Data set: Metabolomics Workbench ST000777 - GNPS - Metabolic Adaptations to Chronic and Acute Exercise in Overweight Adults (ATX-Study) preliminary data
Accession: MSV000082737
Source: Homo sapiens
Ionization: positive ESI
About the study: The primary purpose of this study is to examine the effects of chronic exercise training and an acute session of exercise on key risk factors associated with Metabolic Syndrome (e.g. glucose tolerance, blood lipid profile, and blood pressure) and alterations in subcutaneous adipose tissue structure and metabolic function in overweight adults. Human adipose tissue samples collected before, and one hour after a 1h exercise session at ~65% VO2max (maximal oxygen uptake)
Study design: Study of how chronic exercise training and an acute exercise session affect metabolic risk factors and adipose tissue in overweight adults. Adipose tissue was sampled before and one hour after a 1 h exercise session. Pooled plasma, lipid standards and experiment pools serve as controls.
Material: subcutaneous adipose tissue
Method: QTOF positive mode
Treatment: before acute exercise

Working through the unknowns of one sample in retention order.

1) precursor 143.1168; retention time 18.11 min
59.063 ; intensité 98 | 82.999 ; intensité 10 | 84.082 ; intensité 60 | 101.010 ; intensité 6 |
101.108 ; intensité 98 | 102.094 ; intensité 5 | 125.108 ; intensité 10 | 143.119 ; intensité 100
Likely formula C7H14N2O ([M+H]+, ion C7H15N2O+). (p = 0.82).
Annotated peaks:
- m/z 84.082 C5H10N+ (loss of C2H5NO)
- m/z 101.108 C5H13N2+ (loss of C2H2O)
- m/z 125.108 C7H13N2+ (loss of H2O)
- m/z 143.119 C7H15N2O+ (precursor)

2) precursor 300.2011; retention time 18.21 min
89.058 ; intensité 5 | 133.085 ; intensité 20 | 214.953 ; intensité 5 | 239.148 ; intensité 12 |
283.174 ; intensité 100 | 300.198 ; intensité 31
Likely Hexaethylene glycol, OCCOCCOCCOCCOCCOCCO or a close isomer (C12H26O7, [M+NH4]+). (p = 0.80).
Annotated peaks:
- m/z 133.085 C6H13O3+
- m/z 239.148 C10H23O6+ (loss of C2H7NO)
- m/z 283.174 C12H27O7+ (loss of NH3)
Chance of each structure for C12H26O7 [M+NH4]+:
- Hexaethylene glycol, OCCOCCOCCOCCOCCOCCO 0.47
- other 0.53

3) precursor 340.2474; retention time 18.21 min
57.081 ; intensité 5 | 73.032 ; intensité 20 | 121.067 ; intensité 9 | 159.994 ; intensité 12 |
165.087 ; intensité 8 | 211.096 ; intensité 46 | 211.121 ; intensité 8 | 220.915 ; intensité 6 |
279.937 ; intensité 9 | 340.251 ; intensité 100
Ion formula probably C19H34NO4+.

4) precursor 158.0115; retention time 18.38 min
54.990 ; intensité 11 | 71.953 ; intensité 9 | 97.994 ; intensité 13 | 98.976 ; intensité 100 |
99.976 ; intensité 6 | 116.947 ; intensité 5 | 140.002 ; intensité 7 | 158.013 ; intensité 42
Reads as inorganic or metal-containing ion. (p = 0.80)

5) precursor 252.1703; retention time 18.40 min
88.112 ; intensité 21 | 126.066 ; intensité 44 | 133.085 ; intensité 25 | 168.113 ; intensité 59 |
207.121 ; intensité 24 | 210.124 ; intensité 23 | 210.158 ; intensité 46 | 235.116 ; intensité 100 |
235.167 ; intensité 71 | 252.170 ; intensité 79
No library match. Formula: undetermined. Precursor loses C3H6 to 210.124. By mass alone: 88.112 C5H14N+.

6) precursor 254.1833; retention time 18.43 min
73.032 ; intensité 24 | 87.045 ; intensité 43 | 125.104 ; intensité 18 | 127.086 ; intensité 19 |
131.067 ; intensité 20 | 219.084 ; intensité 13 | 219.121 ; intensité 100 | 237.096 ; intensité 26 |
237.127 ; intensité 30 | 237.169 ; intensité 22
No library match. Formula: undetermined. By mass alone: 87.045 C4H7O2+.

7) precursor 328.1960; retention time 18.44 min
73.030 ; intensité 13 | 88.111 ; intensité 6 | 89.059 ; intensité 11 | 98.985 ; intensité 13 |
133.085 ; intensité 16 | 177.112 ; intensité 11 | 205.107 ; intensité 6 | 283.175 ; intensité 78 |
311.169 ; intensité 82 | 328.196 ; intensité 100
Tentatively O=COCCOCCOCCOCCOCCOCCO or a related isomer (C13H26O8, [M+NH4]+). (p = 0.52).
Annotated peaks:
- m/z 89.059 C4H9O2+
- m/z 133.085 C6H13O3+
- m/z 177.112 C8H17O4+
- m/z 283.175 C12H27O7+ (loss of CH3NO)
- m/z 311.169 C13H27O8+ (loss of NH3)
- m/z 328.196 C13H30NO8+ (precursor)
Chance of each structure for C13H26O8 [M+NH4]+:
- O=COCCOCCOCCOCCOCCOCCO 0.40
- other 0.60

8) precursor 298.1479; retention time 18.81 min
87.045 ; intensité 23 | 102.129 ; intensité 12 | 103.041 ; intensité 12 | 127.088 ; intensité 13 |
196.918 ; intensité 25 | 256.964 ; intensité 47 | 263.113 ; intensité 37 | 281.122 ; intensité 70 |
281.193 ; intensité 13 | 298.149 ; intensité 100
Ion formula probably C11H24NO8+. This spectrum alone may not be enough to confirm it. (p = 0.56).
Annotated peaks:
- m/z 87.045 C4H7O2+
- m/z 263.113 C11H19O7+ (loss of H2O + NH3)
- m/z 281.122 C11H21O8+ (loss of NH3)
- m/z 298.149 C11H24NO8+ (precursor)
Chance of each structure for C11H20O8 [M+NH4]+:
- O=COCCOCCOCCOCCOCC(=O)O (in silico) 0.10
- other 0.90
